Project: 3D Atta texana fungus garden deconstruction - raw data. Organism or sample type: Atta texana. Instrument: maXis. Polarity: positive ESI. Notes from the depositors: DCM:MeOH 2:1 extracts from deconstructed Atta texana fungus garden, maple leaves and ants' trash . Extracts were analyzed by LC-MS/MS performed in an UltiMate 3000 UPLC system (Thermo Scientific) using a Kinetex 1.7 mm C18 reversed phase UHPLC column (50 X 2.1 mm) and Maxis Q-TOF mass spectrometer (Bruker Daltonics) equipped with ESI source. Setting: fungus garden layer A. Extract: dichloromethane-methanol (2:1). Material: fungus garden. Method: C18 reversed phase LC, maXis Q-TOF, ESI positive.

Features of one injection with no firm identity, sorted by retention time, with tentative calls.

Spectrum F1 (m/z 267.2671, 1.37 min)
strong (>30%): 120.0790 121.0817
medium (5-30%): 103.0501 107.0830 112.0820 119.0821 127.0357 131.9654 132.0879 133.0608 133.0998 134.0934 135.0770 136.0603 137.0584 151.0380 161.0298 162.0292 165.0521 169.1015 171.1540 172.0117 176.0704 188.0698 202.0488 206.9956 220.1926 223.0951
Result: Unassigned.

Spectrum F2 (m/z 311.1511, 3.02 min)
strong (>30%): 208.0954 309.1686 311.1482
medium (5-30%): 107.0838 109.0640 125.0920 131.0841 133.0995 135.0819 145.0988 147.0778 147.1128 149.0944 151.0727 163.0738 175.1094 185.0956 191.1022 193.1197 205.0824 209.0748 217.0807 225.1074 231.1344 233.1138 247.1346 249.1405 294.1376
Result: Precursor loses CH2O2 + H2O to 247.1346. Fragments with one fitting formula: 147.1128 C6H15N2O2+.

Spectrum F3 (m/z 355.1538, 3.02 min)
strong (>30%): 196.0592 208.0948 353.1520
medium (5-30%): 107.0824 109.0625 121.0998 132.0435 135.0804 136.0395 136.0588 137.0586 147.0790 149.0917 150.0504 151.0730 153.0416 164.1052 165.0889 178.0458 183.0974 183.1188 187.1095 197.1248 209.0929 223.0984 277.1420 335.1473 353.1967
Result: Fragments with one fitting formula: 149.0917 C5H13N2O3+, 135.0804 C9H11O+.

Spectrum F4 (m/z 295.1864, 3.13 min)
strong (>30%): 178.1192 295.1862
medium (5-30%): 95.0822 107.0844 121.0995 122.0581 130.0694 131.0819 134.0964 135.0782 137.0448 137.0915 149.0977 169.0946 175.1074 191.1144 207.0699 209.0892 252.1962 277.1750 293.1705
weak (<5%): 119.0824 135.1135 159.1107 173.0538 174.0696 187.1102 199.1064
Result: Precursor loses H2O to 277.1750. Formula candidates: C12H27N2O6+, score 0.54. If right, neutral C12H26N2O6, [M+H]+. If C12H27N2O6+: peaks explained: 277.1750 C12H25N2O5+, 175.1074 C7H15N2O3+, 137.0915 C4H13N2O3+, 137.0448 C4H9O5+, 134.0964 C9H12N+, 131.0819 C5H11N2O2+.

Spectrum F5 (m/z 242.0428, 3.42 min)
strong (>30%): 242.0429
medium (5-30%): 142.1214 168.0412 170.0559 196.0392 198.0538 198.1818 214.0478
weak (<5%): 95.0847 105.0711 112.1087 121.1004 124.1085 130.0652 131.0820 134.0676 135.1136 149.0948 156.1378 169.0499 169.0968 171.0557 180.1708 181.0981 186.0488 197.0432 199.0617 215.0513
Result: Precursor loses CO to 214.0478, CO2 to 198.0538. Fragments with one fitting formula: 130.0652 C9H8N+.

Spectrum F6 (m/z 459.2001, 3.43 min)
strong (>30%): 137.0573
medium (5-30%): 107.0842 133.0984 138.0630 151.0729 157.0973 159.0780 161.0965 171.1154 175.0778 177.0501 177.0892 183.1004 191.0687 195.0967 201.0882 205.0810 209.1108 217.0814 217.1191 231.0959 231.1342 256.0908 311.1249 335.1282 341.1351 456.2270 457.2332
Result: Ion formula probably C25H31O8+. Another ion of the same compound would help confirm this. Much of the strong signal is not assigned to this ion.

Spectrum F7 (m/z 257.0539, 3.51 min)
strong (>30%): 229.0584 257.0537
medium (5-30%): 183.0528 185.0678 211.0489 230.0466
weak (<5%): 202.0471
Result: Precursor loses CO to 229.0584, C2H2O3 to 183.0528.

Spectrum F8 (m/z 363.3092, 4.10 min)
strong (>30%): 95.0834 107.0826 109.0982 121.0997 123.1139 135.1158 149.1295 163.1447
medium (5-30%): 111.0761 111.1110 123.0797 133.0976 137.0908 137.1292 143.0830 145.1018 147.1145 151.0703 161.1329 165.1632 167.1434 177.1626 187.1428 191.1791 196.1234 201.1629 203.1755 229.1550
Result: Fragments with one fitting formula: 165.1632 C12H21+, 161.1329 C12H17+, 145.1018 C11H13+.

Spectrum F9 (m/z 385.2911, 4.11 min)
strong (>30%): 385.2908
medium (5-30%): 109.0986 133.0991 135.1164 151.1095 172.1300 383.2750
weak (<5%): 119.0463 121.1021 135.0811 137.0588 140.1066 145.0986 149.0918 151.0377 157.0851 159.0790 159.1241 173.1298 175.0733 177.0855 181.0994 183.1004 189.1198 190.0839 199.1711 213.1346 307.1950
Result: Fragments with one fitting formula: 149.0918 C5H13N2O3+, 135.1164 C10H15+, 135.0811 C9H11O+.

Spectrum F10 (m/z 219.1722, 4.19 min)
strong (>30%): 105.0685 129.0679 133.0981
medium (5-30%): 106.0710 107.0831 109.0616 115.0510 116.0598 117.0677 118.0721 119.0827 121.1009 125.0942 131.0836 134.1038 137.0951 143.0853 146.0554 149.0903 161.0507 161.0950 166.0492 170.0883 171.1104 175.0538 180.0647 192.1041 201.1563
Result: Fragments with one fitting formula: 121.1009 C9H13+.

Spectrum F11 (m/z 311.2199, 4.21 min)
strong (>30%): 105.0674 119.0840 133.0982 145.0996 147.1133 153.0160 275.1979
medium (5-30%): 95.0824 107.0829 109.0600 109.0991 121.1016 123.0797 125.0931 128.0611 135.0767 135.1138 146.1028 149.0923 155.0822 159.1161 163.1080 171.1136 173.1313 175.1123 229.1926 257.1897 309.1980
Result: Precursor loses 2 H2O to 275.1979. Ion formula probably C18H31O4+. Another ion of the same compound would help confirm this. Much of the strong signal is not assigned to this ion.

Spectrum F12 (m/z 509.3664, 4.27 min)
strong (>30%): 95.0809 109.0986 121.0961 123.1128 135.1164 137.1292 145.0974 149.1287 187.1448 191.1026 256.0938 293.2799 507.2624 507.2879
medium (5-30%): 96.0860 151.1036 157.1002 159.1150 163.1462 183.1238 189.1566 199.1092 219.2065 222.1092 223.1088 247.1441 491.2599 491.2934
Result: Fragments with one fitting formula: 157.1002 C12H13+, 145.0974 C6H13N2O2+, 135.1164 C10H15+.

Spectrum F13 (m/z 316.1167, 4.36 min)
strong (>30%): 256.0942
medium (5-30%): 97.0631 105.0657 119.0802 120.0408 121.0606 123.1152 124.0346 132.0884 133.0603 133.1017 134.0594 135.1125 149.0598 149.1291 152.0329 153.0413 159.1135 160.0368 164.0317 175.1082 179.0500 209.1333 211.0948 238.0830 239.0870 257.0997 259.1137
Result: Fragments with one fitting formula: 135.1125 C5H15N2O2+, 133.1017 C10H13+, 105.0657 C3H9N2O2+.

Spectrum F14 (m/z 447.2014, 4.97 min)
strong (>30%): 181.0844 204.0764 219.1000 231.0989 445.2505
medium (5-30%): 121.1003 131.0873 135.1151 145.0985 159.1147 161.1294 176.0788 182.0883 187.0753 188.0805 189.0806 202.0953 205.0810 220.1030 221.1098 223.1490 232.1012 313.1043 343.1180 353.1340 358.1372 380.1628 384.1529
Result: Peaks explained: 343.1180 C19H19O6+, 223.1490 C17H19+, 187.0753 C12H11O2+. Composition C24H31O8+; not identified further.

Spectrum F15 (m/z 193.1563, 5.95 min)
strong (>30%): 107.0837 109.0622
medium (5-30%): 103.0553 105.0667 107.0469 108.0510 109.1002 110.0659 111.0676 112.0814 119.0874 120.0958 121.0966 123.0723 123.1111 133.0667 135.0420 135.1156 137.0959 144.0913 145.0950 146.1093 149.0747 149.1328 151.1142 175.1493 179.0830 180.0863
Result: Assigned ions: 109.1002 C8H13+, 109.0622 C5H10NaO+, 107.0469 C5H8NaO+. Ion formula probably C11H22NaO+. (p = 0.69)

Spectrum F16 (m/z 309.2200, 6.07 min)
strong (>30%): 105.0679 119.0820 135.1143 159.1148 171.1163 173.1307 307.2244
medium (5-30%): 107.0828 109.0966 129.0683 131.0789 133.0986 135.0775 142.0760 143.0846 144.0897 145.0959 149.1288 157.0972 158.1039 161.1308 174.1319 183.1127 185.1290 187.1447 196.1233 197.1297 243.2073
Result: Ion formula probably C22H29O+. Another ion of the same compound would help confirm this. Much of the strong signal is not assigned to this ion.

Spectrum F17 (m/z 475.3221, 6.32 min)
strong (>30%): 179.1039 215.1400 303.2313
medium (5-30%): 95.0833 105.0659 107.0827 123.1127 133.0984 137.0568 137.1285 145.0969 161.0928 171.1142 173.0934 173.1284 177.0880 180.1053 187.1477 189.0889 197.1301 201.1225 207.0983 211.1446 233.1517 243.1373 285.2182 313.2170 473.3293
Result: Fragments with one fitting formula: 173.1284 C8H17N2O2+, 145.0969 C6H13N2O2+, 105.0659 C3H9N2O2+.

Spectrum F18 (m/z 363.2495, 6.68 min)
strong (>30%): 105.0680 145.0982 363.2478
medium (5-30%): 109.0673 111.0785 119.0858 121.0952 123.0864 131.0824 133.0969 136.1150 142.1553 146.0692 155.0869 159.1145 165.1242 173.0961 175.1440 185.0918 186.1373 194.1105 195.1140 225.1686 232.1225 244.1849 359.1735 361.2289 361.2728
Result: Peaks explained: 173.0961 C12H13O+, 111.0785 C5H12NaO+. Ion formula probably C20H36NaO4+.

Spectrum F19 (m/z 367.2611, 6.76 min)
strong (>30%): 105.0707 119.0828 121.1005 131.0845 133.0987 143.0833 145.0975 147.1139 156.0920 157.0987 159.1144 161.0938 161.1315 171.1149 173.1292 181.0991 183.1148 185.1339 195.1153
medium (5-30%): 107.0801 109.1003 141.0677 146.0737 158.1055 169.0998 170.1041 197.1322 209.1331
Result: Ion formula probably C25H35O2+. This scan alone may not settle the call. Much of the strong signal is not assigned to this ion.
